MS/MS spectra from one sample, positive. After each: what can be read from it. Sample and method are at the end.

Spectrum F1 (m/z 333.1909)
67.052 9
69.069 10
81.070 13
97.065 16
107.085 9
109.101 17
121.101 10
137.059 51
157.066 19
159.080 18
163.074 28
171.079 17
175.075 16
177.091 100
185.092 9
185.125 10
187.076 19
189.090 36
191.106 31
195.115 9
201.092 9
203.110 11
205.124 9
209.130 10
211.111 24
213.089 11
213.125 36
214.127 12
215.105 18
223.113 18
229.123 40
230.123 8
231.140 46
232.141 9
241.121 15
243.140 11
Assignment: Reads as calcium adduct ion (CaC13H31N3O4+). Confidence 0.57. Retention time: 10.1 min.

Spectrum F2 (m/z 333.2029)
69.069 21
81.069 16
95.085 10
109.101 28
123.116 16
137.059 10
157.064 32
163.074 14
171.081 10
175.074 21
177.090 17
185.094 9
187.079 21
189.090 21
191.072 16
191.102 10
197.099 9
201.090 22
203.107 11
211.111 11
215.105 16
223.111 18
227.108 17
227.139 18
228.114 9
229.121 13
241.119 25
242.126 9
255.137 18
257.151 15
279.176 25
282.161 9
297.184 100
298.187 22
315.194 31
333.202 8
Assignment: Tentative composition C20H29O4+. Confidence 0.64. Retention time: 12.2 min.
Annotated peaks: m/z 315.194 C20H27O3+ loss of H2O | m/z 297.184 C20H25O2+ loss of 2 H2O | m/z 279.176 C20H23O+ loss of 3 H2O | m/z 257.151 C17H21O2+ loss of C3H8O2 | m/z 255.137 C17H19O2+ loss of C3H10O2 | m/z 229.121 C15H17O2+ loss of C5H12O2 | m/z 215.105 C14H15O2+ loss of C6H14O2 | m/z 203.107 C13H15O2+ loss of C7H14O2 | m/z 201.090 C13H13O2+ loss of C7H16O2 | m/z 191.072 C11H11O3+ loss of C9H18O | m/z 189.090 C12H13O2+ loss of C8H16O2 | m/z 177.090 C11H13O2+ loss of C9H16O2 | m/z 175.074 C11H11O2+ loss of C9H18O2 | m/z 171.081 C12H11O+ loss of C8H18O3 | m/z 163.074 C10H11O2+ loss of C10H18O2 | m/z 157.064 C11H9O+ loss of C9H20O3 | m/z 137.059 C8H9O2+ loss of C12H20O2 | m/z 123.116 C9H15+ | m/z 109.101 C8H13+ | m/z 95.085 C7H11+ | m/z 81.069 C6H9+ | m/z 69.069 C5H9+

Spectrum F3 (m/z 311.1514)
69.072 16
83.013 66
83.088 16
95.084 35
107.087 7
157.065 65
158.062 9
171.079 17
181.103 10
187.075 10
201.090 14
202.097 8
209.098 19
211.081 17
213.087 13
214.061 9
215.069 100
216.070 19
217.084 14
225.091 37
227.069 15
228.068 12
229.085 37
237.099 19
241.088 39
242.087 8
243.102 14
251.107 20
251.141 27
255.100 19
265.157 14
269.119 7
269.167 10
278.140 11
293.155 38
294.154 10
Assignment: Reads as calcium adduct ion (CaC15H27O4+). Confidence 0.54. Retention time: 16.6 min.

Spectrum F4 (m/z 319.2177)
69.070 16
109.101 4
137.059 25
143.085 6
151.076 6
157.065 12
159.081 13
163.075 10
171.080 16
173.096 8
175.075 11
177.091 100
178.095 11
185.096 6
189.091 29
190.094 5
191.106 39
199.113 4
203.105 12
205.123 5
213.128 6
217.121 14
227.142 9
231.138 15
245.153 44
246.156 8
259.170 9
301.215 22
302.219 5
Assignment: Reads as calcium adduct ion (CaC13H33N3O3+). Confidence 0.58. Retention time: 16.8 min.

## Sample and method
Organism: Eremophila duttonii
Acquired on: micrOTOF-Q II
Study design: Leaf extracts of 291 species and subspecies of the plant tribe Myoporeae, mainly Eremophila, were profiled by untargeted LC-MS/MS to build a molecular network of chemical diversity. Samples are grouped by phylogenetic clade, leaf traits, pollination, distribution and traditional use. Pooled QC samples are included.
This injection: setting: eremean; phylogenetic clade: h; material: leaf extract
Study: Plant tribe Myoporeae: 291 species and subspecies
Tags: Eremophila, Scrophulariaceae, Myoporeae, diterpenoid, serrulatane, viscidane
